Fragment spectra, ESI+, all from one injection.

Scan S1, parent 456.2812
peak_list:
  70.0659: 1000  # C4H8N+
  72.0816: 287  # C4H10N+
  86.0972: 736  # C5H12N+
  169.1341: 625  # C9H17N2O+
  197.1290: 703  # C10H17N2O2+
  199.1811: 229  # C11H23N2O+
  211.1448: 166  # C11H19N2O2+
  245.1138: 271  # C10H17N2O5+
  246.1170: 190  # C17H14N2+•
  272.1612: 545  # C12H22N3O4+ (C9H16N2O2 lost)
Annotation: Ion formula probably C21H38N5O6+. Estimated probability 0.72. Observed at 6.5 min.

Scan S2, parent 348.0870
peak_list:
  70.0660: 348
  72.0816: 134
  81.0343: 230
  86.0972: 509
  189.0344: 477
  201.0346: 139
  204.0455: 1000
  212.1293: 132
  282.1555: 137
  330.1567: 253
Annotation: Small ions: 86.0972 C5H12N+, 81.0343 C5H5O+, 72.0816 C4H10N+, 70.0660 C4H8N+. Formula candidates: C20H14NO5+ (score 0.60, explains 67%). Observed at 6.5 min.

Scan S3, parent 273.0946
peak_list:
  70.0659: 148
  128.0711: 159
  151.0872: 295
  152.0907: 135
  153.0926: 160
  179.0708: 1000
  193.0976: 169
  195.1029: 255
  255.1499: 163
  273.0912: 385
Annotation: Small ions: 151.0872 C8H11N2O+, 128.0711 C6H10NO2+, 70.0659 C4H8N+. Observed at 6.5 min.

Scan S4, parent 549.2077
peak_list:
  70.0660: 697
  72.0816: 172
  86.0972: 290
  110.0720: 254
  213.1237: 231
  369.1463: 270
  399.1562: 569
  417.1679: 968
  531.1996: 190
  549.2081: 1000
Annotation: Mass differences fit H2O to 531.1996, C5H8O4 to 417.1679, C6H12O6 to 369.1463. Small ions: 110.0720 C5H8N3+, 86.0972 C5H12N+, 72.0816 C4H10N+, 70.0660 C4H8N+. Observed at 6.5 min.

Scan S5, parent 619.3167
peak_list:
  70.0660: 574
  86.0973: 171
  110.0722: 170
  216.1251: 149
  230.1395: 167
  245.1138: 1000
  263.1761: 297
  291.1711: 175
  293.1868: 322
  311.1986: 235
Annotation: Small ions: 86.0973 C5H12N+, 70.0660 C4H8N+. Observed at 6.5 min.

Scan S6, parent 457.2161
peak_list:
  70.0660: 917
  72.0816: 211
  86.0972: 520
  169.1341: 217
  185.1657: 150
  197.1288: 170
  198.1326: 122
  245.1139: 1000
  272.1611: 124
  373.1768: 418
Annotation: Small ions: 169.1341 C9H17N2O+, 86.0972 C5H12N+, 72.0816 C4H10N+, 70.0660 C4H8N+. Observed at 6.5 min.

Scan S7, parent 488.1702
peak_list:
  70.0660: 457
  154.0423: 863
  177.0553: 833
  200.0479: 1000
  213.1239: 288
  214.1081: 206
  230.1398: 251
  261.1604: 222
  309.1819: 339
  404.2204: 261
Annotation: Small ions: 70.0660 C4H8N+. Observed at 6.5 min.

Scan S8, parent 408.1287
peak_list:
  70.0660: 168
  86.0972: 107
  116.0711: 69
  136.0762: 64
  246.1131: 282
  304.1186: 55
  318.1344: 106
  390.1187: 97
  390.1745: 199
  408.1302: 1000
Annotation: Small ions: 136.0762 C8H10NO+, 116.0711 C5H10NO2+, 86.0972 C5H12N+, 70.0660 C4H8N+. Observed at 6.5 min.

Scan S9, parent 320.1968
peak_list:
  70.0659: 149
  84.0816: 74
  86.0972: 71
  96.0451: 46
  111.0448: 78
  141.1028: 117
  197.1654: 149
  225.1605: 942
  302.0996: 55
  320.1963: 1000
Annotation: Formula candidates: C17H26N3O3+ (score 0.71, explains 76%). If right, neutral C17H25N3O3, [M+H]+. Under C17H26N3O3+: fragments: 225.1605 C12H21N2O2+, 197.1654 C11H21N2O+, 141.1028 C7H13N2O+, 111.0448 C6H7O2+, 96.0451 C5H6NO+, 86.0972 C5H12N+, 84.0816 C5H10N+, 70.0659 C4H8N+. Observed at 6.5 min.

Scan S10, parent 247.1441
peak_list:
  70.0659: 217  # C4H8N+ (C10H11NO2 lost)
  81.0343: 1000  # C5H5O+ (C9H14N2O lost)
  84.0452: 178  # C4H6NO+ (C10H13NO lost)
  86.0972: 241  # C5H12N+ (C9H7NO2 lost)
  111.0447: 388  # C6H7O2+ (C8H12N2 lost)
  136.0762: 546  # C8H10NO+ (C6H9NO lost)
  137.1078: 244  # C8H13N2+ (C6H6O2 lost)
  175.0188: 219
  202.0865: 190  # C12H12NO2+ (C2H7N lost)
  247.1452: 518  # precursor
Annotation: Ion formula probably C14H19N2O2+. Estimated probability 0.72. Observed at 6.5 min.

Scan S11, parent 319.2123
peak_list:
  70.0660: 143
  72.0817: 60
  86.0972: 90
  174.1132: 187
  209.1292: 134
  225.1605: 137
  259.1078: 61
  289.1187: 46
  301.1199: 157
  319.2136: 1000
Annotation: Small ions: 86.0972 C5H12N+, 72.0817 C4H10N+, 70.0660 C4H8N+. Observed at 6.5 min.

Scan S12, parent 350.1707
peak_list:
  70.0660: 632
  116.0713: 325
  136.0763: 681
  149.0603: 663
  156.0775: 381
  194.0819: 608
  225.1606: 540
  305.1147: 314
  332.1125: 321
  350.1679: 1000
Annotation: Mass differences fit C2H7N to 305.1147. Formula candidates: C17H24N3O5+ (score 0.59, explains 91%). If right, neutral C17H23N3O5, [M+H]+. Under C17H24N3O5+: fragment formulas: 305.1147 C15H17N2O5+, 225.1606 C12H21N2O2+, 194.0819 C10H12NO3+, 156.0775 C6H10N3O2+, 149.0603 C9H9O2+, 136.0763 C8H10NO+, 116.0713 C5H10NO2+, 70.0660 C4H8N+. Observed at 6.5 min.

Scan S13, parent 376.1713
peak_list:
  70.0660: 462  # C4H8N+
  72.0816: 918  # C4H10N+
  86.0972: 798  # C5H12N+
  102.0557: 274  # C4H8NO2+
  132.0661: 538  # C5H10NO3+
  217.0825: 708  # C8H13N2O5+ (C7H13NO3 lost)
  217.1251: 355
  231.1351: 465  # C10H19N2O4+ (C5H7NO4 lost)
  310.1852: 1000
  340.1975: 272
Annotation: Ion formula probably C15H26N3O8+. This spectrum alone may not be enough to confirm it. Estimated probability 0.59. Observed at 6.5 min.
Possible structures for C15H25N3O8 [M+H]+ (probability): Glu-Asp-Ile, CCC(C)C(NC(=O)C(CC(=O)O)NC(=O)C(N)CCC(=O)O)C(=O)O 15%; Glu-Asp-Leu, CC(C)CC(NC(=O)C(CC(=O)O)NC(=O)C(N)CCC(=O)O)C(=O)O 5%; something else 80%

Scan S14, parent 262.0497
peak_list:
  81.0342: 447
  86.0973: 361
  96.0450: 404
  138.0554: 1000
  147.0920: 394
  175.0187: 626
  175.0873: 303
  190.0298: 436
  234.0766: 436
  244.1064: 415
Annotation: Small ions: 138.0554 C7H8NO2+, 96.0450 C5H6NO+, 86.0973 C5H12N+, 81.0342 C5H5O+. Observed at 6.5 min.

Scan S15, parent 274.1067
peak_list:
  70.0659: 183  # C4H8N+
  86.0972: 153
  110.0604: 208  # C6H8NO+ (C9H8O3 lost)
  111.0923: 283
  124.0763: 244  # C7H10NO+ (C8H6O3 lost)
  154.0869: 196  # C8H12NO2+ (C7H4O2 lost)
  179.0708: 1000  # C10H11O3+ (C5H5NO lost)
  200.0922: 293
  256.1186: 178
  274.1091: 553  # precursor
Annotation: Ion formula C15H16NO4+; adduct and structure open. This scan alone may not settle the call. Estimated probability 0.90. Observed at 6.5 min.

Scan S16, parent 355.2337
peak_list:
  70.0659: 250  # C4H8N+
  72.0816: 84  # C4H10N+
  86.0972: 1000  # C5H12N+
  110.0722: 83  # C5H8N3+
  116.0713: 89  # C5H10NO2+
  126.0555: 299  # C6H8NO2+
  164.1072: 123  # C10H14NO+ (C7H17N3O3 lost)
  199.1809: 365  # C11H23N2O+ (C6H8N2O3 lost)
  307.1679: 200
  337.1448: 150
Annotation: Ion formula probably C17H31N4O4+. Estimated probability 0.72. Observed at 6.5 min.

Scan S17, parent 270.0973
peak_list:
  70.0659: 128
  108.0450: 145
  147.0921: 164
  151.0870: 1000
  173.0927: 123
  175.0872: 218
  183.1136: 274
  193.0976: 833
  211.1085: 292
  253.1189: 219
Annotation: Ion formula probably C12H16NO6+. Possibly formed in the source. Much of the strong signal is not assigned to this ion. Observed at 6.5 min.

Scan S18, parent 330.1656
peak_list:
  60.0452: 277  # C2H6NO+
  70.0659: 792  # C4H8N+
  72.0816: 220  # C4H10N+
  86.0972: 591  # C5H12N+
  106.0505: 882  # C3H8NO3+
  116.0711: 295  # C5H10NO2+
  158.0930: 313  # C6H12N3O2+ (C8H12O4 lost)
  175.1195: 659
  183.1498: 836  # C10H19N2O+ (C4H5NO5 lost)
  197.1289: 1000  # C10H17N2O2+ (C4H7NO4 lost)
Annotation: Ion formula C14H24N3O6+; adduct and structure open. This scan alone may not settle the call. Estimated probability 0.96. Observed at 6.5 min.

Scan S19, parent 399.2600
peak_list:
  70.0660: 465  # C4H8N+
  72.0816: 130  # C4H10N+
  86.0972: 201  # C5H12N+
  116.0711: 89  # C5H10NO2+
  144.1024: 112  # C7H14NO2+
  185.1655: 160  # C10H21N2O+
  187.1083: 1000  # C8H15N2O3+
  206.1028: 89  # C8H16NO5+ (C11H19N3 lost)
  276.1363: 108  # C16H20O4+•
  381.1692: 224
Annotation: Ion C19H35N4O5+, likely [M+H]+ of C19H34N4O5; structure open. Likely class: Polypeptides. Estimated probability 0.84. Observed at 6.5 min.

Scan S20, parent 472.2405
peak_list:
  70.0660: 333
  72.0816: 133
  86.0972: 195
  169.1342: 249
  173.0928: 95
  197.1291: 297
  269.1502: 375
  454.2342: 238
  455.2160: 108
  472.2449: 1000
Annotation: Mass differences fit NH3 to 455.2160. Small ions: 173.0928 C7H13N2O3+, 169.1342 C9H17N2O+, 86.0972 C5H12N+, 72.0816 C4H10N+, 70.0660 C4H8N+. Formula candidates: C20H34N5O8+ (score 0.43, explains 89%); C21H38N5O3S2+ (score 0.10, explains 90%). Observed at 6.5 min.

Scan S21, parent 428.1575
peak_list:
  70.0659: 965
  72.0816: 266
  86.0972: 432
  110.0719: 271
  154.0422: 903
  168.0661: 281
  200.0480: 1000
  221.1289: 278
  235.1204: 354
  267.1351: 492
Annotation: Small ions: 168.0661 C8H10NO3+, 110.0719 C5H8N3+, 86.0972 C5H12N+, 72.0816 C4H10N+, 70.0659 C4H8N+. Observed at 6.5 min.

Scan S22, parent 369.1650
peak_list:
  70.0660: 624  # C4H8N+
  81.0343: 295  # C5H5O+
  86.0973: 298  # C5H12N+
  134.0968: 905  # C9H12N+
  161.1080: 596  # C10H13N2+
  281.0637: 406
  303.1351: 1000  # C16H19N2O4+ (CH6O3 lost)
  306.1318: 302
  351.1327: 288  # C17H21NO7+•
  352.1414: 295  # C17H22NO7+ (NH3 lost)
Annotation: Ion formula probably C17H25N2O7+. This spectrum alone may not be enough to confirm it. Estimated probability 0.56. Observed at 6.5 min.

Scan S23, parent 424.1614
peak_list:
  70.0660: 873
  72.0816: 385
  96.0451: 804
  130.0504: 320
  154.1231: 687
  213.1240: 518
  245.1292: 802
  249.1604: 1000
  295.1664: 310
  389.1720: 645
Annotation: Small ions: 154.1231 C9H16NO+, 130.0504 C5H8NO3+, 96.0451 C5H6NO+, 72.0816 C4H10N+, 70.0660 C4H8N+. Observed at 6.5 min.

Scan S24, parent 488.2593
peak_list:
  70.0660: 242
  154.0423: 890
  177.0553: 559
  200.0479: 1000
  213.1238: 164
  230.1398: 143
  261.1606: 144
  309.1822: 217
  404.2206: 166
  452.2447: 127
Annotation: Small ions: 70.0660 C4H8N+. Observed at 6.5 min.

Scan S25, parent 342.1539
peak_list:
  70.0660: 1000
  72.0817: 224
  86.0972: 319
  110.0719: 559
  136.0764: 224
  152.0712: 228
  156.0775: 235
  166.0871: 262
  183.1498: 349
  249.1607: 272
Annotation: Small ions: 156.0775 C6H10N3O2+, 152.0712 C8H10NO2+, 136.0764 C8H10NO+, 110.0719 C5H8N3+, 86.0972 C5H12N+, 72.0817 C4H10N+, 70.0660 C4H8N+. Observed at 6.5 min.

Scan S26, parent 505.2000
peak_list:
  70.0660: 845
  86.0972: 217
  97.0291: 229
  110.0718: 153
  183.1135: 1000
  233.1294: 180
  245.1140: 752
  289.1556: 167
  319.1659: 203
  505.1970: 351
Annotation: Small ions: 110.0718 C5H8N3+, 97.0291 C5H5O2+, 86.0972 C5H12N+, 70.0660 C4H8N+. Formula candidates: C25H33N2O7S+ (score 0.29, explains 92%). Observed at 6.5 min.

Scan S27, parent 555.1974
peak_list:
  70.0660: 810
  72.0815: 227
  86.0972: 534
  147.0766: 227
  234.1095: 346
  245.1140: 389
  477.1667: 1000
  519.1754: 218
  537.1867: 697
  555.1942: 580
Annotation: Small ions: 147.0766 C5H11N2O3+, 86.0972 C5H12N+, 72.0815 C4H10N+, 70.0660 C4H8N+. Observed at 6.5 min.

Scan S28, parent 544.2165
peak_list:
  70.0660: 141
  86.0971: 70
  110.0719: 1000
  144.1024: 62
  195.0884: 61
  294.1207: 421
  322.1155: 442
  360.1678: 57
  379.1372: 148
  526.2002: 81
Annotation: Small ions: 144.1024 C7H14NO2+, 110.0719 C5H8N3+, 86.0971 C5H12N+, 70.0660 C4H8N+. Observed at 6.5 min.

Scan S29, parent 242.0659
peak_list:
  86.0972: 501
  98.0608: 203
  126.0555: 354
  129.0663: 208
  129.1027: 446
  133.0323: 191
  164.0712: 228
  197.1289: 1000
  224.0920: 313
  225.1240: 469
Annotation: Small ions: 126.0555 C6H8NO2+, 98.0608 C5H8NO+, 86.0972 C5H12N+. Observed at 6.5 min.

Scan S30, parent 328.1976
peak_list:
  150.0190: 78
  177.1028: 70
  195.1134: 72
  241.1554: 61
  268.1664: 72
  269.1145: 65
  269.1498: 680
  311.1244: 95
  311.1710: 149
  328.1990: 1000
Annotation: Not annotated. Observed at 6.5 min.

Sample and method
Source given for the study: cereal vinegar sediment (food)
Mass spectrometer: Q Exactive HF-X
Material: cereal vinegar sediment
Extract: 80% methanol
Method: positive mode, HSS T3, Q Exactive HF-X
Dataset: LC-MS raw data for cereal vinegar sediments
